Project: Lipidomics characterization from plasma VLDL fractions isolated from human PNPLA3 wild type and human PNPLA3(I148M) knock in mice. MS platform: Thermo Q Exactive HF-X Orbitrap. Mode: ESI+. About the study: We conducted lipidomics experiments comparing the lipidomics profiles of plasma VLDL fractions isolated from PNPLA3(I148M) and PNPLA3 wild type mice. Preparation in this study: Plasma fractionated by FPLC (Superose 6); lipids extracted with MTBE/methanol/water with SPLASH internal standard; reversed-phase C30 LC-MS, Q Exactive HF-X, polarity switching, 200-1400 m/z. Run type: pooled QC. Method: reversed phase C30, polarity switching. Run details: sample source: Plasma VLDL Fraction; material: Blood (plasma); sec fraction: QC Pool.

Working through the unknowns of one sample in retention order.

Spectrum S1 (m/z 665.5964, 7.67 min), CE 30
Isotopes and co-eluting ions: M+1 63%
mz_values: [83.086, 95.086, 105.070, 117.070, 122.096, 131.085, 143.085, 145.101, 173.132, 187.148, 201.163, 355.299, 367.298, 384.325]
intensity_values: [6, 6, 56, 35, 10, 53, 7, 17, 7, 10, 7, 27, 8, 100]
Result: Tentative composition C44H77N2O2+. (p = 0.53).
Possible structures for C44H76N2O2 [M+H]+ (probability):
CCCCCCCCC=CCCCCCCCC(=O)NCc1cccc(CNC(=O)CCCCCCCC=CCCCCCCCC)c1 (11%)
CCCCCCCCC=CCCCCCCCC(=O)NCc1ccc(CNC(=O)CCCCCCCC=CCCCCCCCC)cc1 (5%)
other (84%)
Peak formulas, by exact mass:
201.163: C15H21+
187.148: C14H19+
173.132: C13H17+
145.101: C11H13+
143.085: C11H11+
131.085: C10H11+
122.096: C8H12N+
117.070: C9H9+
105.070: C8H9+
95.086: C7H11+
83.086: C6H11+

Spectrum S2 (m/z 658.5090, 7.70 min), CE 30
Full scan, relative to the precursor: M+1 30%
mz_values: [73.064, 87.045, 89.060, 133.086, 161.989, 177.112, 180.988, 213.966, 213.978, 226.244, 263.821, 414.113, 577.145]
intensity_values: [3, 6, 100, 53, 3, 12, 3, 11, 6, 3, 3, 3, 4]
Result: Likely formula C33H68O11 ([M+NH4]+, ion C33H72NO11+). (p = 0.76).
Possible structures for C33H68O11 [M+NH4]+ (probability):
C13-Alcohol-10-ethoxylate, CCCCCCCCCCCCCOCCOCCOCCOCCOCCOCCOCCOCCOCCOCCO (15%)
CCCCCCCCCCCC(C)OCCOCCOCCOCCOCCOCCOCCOCCOCCOCCO (15%)
CC(C)CCCCCCCCCCOCCOCCOCCOCCOCCOCCOCCOCCOCCOCCO (5%)
other (65%)
Peak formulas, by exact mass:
177.112: C8H17O4+
133.086: C6H13O3+
89.060: C4H9O2+
87.045: C4H7O2+

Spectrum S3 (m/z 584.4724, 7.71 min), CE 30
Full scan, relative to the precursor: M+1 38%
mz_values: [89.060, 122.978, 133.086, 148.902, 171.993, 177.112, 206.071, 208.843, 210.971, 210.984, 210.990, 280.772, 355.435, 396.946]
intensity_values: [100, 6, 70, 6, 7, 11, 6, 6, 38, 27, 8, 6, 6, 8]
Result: Likely formula C30H62O9 ([M+NH4]+, ion C30H66NO9+). (p = 0.78).
Possible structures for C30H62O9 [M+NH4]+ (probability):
CCCCCCCCCCCCCCOCCOCCOCCOCCOCCOCCOCCOCCO (46%)
CCCCCCCOCCOCCOCCOCCOCCOCCOCCOCCOCCCCCCC (6%)
CCCCCCCCOCCOCCOCCOCCOCCOCCOCCOCCOCCCCCC (6%)
other (42%)
Peak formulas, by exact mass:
177.112: C8H17O4+
133.086: C6H13O3+
89.060: C4H9O2+

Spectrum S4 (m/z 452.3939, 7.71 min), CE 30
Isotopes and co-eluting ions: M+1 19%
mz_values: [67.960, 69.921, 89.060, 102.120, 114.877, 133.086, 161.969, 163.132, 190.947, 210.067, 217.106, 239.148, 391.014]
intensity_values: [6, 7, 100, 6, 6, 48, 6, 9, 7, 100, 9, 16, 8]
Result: [M+NH4]+ of C24H50O6; probably CCCCCCCCCCCCCCOCCOCCOCCOCCOCCO or a near isomer. This scan alone may not settle the call. (p = 0.70).
Possible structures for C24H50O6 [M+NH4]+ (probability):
CCCCCCCCCCCCCCOCCOCCOCCOCCOCCO (70%)
other (30%)
Peak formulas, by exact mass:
239.148: C10H23O6+

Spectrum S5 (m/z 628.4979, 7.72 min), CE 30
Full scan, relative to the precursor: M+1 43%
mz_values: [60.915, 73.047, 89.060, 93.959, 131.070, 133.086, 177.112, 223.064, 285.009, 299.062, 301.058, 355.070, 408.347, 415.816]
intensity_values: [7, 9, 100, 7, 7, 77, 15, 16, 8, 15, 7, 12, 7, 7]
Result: Tentatively CCCCCCCCCCCCCCOCCOCCOCCOCCOCCOCCOCCOCCOCCO or a related isomer (C32H66O10, [M+NH4]+). Likely class: Organooxygen compounds. (p = 0.51).
Possible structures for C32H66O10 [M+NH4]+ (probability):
CCCCCCCCCCCCCCOCCOCCOCCOCCOCCOCCOCCOCCOCCO (36%)
other (64%)
Peak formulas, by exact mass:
177.112: C8H17O4+
133.086: C6H13O3+
131.070: C6H11O3+
89.060: C4H9O2+

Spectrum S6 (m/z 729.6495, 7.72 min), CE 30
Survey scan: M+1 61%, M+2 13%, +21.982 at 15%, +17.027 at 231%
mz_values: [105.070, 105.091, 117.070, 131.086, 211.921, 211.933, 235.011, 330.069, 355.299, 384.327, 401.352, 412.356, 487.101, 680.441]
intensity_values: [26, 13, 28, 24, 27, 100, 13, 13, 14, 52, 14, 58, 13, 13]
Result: By mass alone: 131.086 C10H11+, 117.070 C9H9+, 105.091 C5H13O2+, 105.070 C8H9+.

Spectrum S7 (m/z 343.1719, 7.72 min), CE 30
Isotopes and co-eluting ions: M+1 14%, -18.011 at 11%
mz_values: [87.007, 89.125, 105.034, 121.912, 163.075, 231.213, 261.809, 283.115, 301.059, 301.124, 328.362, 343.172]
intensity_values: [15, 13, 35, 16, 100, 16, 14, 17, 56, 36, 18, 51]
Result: Precursor loses C3H6 to 301.124. By mass alone: 87.007 C3H3O3+.

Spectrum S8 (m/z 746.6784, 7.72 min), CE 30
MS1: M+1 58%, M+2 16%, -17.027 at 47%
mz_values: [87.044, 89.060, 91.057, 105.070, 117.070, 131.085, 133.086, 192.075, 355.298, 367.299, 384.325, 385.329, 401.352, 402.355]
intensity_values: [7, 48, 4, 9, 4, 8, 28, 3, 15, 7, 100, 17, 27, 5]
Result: By mass alone: 133.086 C6H13O3+, 131.085 C10H11+, 105.070 C8H9+, 89.060 C4H9O2+, 87.044 C4H7O2+. Possible markers: 133.086 (polyethylene glycol unit), 89.060 (polyethylene glycol unit).

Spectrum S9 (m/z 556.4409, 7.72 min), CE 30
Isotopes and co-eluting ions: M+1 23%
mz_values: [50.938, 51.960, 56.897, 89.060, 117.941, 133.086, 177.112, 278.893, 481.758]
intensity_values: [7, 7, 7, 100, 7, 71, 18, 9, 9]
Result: Tentatively Octaethylene glycol monododecyl ether, CCCCCCCCCCCCOCCOCCOCCOCCOCCOCCOCCOCCO or a related isomer (C28H58O9, [M+NH4]+). Likely class: Organooxygen compounds. (p = 0.52).
Possible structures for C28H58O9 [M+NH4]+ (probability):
Octaethylene glycol monododecyl ether, CCCCCCCCCCCCOCCOCCOCCOCCOCCOCCOCCOCCO (44%)
other (56%)
Peak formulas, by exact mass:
177.112: C8H17O4+
133.086: C6H13O3+
89.060: C4H9O2+

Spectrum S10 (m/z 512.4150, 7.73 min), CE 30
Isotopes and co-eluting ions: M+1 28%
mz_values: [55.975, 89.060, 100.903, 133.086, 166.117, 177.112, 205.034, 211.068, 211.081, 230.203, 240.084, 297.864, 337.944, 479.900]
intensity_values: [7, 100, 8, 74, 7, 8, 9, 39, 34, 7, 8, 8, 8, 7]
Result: Tentatively Dodecylheptaglycol, CCCCCCCCCCCCOCCOCCOCCOCCOCCOCCOCCO or a related isomer (C26H54O8, [M+NH4]+). Likely class: Organooxygen compounds. This scan alone may not settle the call. (p = 0.51).
Possible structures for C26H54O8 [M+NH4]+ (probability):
Dodecylheptaglycol, CCCCCCCCCCCCOCCOCCOCCOCCOCCOCCOCCO (51%)
other (49%)
Peak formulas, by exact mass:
211.081: C7H15O7+
177.112: C8H17O4+
133.086: C6H13O3+
89.060: C4H9O2+

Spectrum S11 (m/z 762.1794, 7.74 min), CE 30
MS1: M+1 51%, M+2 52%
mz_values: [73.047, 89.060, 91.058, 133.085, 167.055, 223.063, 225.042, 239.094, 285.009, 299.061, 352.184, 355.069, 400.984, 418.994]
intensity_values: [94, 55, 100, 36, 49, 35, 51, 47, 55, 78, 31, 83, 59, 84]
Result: Likely siloxane background ion. (p = 0.95)

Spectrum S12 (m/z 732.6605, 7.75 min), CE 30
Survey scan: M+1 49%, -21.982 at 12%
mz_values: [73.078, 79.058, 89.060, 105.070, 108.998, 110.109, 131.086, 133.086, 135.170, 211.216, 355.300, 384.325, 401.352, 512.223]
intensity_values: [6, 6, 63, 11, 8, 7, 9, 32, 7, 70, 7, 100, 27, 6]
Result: By mass alone: 133.086 C6H13O3+, 131.086 C10H11+, 105.070 C8H9+, 89.060 C4H9O2+. Possible markers: 133.086 (polyethylene glycol unit), 89.060 (polyethylene glycol unit).

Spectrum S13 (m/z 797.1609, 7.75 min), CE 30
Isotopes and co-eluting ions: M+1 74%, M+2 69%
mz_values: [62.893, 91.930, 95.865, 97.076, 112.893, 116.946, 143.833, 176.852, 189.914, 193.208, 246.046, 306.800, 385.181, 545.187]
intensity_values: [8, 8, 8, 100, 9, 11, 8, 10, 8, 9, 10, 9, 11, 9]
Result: By mass alone: 97.076 C5H9N2+.

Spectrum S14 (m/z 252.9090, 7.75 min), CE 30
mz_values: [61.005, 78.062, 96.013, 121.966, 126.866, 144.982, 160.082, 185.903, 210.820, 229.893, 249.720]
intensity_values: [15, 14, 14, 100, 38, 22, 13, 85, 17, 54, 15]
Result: Likely inorganic or metal-containing ion. (p = 0.80)

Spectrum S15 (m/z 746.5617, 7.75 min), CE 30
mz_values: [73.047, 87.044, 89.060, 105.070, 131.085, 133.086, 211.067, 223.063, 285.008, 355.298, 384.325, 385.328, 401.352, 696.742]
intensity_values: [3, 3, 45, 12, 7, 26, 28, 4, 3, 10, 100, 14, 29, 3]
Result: Tentative composition C37H80NO13+. This spectrum alone may not be enough to confirm it. (p = 0.72) The spectrum may be mixed.
Peak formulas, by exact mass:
133.086: C6H13O3+
131.085: C10H11+
105.070: C8H9+
89.060: C4H9O2+
